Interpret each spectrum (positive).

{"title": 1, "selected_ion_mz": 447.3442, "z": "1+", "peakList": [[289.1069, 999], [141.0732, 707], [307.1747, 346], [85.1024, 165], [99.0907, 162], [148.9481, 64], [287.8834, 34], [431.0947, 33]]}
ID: Ion formula probably C28H47O4+. A better scan would help confirm this. Much of the strong signal is not assigned to this ion. Elutes at 55.4 min.

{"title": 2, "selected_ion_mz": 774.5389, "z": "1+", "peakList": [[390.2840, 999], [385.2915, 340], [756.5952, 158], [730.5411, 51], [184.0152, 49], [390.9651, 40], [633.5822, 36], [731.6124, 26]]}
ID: Composition C45H77NO7P+; not identified further. A better scan would help confirm this. Elutes at 52.7 min.

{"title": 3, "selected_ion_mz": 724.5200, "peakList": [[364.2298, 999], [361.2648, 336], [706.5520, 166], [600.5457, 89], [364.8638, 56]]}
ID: Composition C41H75NO7P+; not identified further. A better scan would help confirm this. Elutes at 54.4 min.

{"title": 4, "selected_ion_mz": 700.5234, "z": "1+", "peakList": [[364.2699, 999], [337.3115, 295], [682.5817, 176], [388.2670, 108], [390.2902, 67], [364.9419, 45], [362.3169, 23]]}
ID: Composition C39H75NO7P+; not identified further. A better scan would help confirm this. Elutes at 53.0 min.

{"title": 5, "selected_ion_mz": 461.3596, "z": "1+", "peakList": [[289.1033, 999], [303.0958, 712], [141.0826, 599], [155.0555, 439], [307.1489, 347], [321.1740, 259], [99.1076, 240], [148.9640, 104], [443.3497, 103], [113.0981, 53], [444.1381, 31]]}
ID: Ion formula probably C29H49O4+. A better scan would help confirm this. Much of the strong signal is not assigned to this ion. Elutes at 53.5 min.

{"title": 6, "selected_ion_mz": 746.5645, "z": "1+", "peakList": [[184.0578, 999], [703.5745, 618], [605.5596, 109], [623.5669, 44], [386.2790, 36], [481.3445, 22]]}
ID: Ion formula probably C41H81NO8P+. A better scan would help confirm this. Elutes at 52.9 min.

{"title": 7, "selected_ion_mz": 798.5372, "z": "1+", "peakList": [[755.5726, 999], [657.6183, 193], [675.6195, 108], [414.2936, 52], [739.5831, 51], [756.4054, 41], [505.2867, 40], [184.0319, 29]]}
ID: Composition C45H78NNaO7P+; not identified further. A better scan would help confirm this. Elutes at 55.4 min.

{"title": 8, "selected_ion_mz": 627.5302, "z": "1+", "peakList": [[341.3033, 999, "C21H41O3+"], [95.0852, 489, "C7H11+"], [119.0850, 362, "C9H11+"], [91.0539, 325, "C7H7+"], [109.1008, 278, "C8H13+"], [133.1005, 257, "C10H13+"], [105.0695, 256, "C8H9+"], [203.1783, 235, "C15H23+"], [627.5308, 226, "precursor"], [93.0696, 193, "C7H9+"], [97.1008, 156, "C7H13+"], [121.1007, 147, "C9H13+"], [123.1163, 140, "C9H15+"], [107.0851, 132, "C8H11+"], [117.0694, 121, "C9H9+"], [131.0849, 118, "C10H11+"], [147.1161, 104, "C11H15+"], [395.3141, 99, "C24H43O4+"], [111.1163, 82, "C8H15+"], [145.1005, 75, "C11H13+"], [171.1159, 74, "C13H15+"], [157.1005, 63, "C12H13+"], [161.1316, 59, "C12H17+"], [135.1162, 58, "C10H15+"], [143.0848, 57, "C11H11+"], [129.0693, 55, "C10H9+"], [267.2668, 54, "C18H35O+"], [137.1319, 52, "C10H17+"], [97.0644, 50, "C6H9O+"], [175.1472, 49, "C13H19+"], [269.2248, 47, "C20H29+"], [159.1159, 42, "C12H15+"], [185.1314, 41, "C14H17+"], [339.2882, 40], [285.2772, 39], [123.0799, 32]]}
ID: Ion formula probably C41H71O4+. Elutes at 54.3 min.

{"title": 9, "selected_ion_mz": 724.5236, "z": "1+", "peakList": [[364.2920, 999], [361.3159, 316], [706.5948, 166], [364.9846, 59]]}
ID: Composition C41H75NO7P+; not identified further. A better scan would help confirm this. Elutes at 53.3 min.

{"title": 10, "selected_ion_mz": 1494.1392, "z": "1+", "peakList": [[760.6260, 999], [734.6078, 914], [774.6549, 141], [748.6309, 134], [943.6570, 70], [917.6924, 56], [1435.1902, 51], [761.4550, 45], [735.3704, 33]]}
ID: Ion formula probably C80H164N2NaO16P2+. This ion alone may not settle the call. Much of the strong signal is not assigned to this ion. Elutes at 54.3 min.

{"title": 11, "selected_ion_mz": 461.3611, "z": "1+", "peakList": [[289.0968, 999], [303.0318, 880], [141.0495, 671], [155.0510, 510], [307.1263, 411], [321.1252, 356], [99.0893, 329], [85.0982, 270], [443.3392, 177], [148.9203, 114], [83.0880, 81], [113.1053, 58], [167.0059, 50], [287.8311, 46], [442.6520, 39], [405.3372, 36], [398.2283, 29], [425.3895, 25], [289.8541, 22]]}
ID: Composition C29H49O4+; not identified further. A better scan would help confirm this. Much of the strong signal is not assigned to this ion. Elutes at 55.0 min.

{"title": 12, "selected_ion_mz": 776.5519, "z": "1+", "peakList": [[390.2891, 999], [392.3150, 433, "C24H42NO3+"], [387.2927, 362], [758.6470, 358], [184.0115, 241], [385.2993, 158], [416.2953, 106], [635.5980, 106], [364.2913, 81], [388.2938, 49], [413.3226, 43], [391.2947, 43], [732.6555, 32], [716.5521, 26], [361.3085, 25]]}
ID: A weak lead: PE 40:5, C45H80NO8P, [M+H-H2O]+. A better scan would help confirm this. Elutes at 54.8 min.

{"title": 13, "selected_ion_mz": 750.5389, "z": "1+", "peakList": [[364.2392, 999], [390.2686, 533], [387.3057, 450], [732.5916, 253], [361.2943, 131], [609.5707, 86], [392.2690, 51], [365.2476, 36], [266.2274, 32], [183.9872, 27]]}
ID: Composition C43H77NO7P+; not identified further. A better scan would help confirm this. Elutes at 54.5 min.

{"title": 14, "selected_ion_mz": 768.5900, "peakList": [[184.0370, 999, "C4H11NO5P+"], [627.6038, 808, "C43H79O2+"], [709.5468, 561, "C42H78O6P+ loss of C2H5NO"], [185.0040, 219], [585.5647, 105], [186.0443, 82], [527.4103, 76], [528.4053, 47], [526.3210, 35], [626.9117, 35], [628.2360, 24]]}
ID: A weak lead: PC O-36:4, C44H82NO7P, [M+H]+. A better scan would help confirm this. Elutes at 52.4 min.

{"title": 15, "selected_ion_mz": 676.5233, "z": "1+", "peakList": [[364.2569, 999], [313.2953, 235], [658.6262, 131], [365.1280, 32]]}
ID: Composition C37H75NO7P+; not identified further. Much of the strong signal is not assigned to this ion. Elutes at 55.5 min.

{"title": 16, "selected_ion_mz": 776.5529, "z": "1+", "peakList": [[390.2981, 999, "C24H40NO3+"], [387.3383, 407], [388.3137, 390], [635.5912, 280], [758.6351, 208], [389.3670, 145], [391.2711, 100], [392.3019, 37], [386.3382, 28]]}
ID: Composition C45H79NO7P+; not identified further. A better scan would help confirm this. Elutes at 53.1 min.

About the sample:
Source: Mus musculus
Mass spectrometer: LTQ Orbitrap Velos
Time: 1 days
Treatment: mock infection (PBS)
Method: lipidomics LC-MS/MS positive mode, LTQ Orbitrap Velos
Material: lung
Study: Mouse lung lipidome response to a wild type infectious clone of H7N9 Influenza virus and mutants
Tags: omics, lipidomics, H7N9
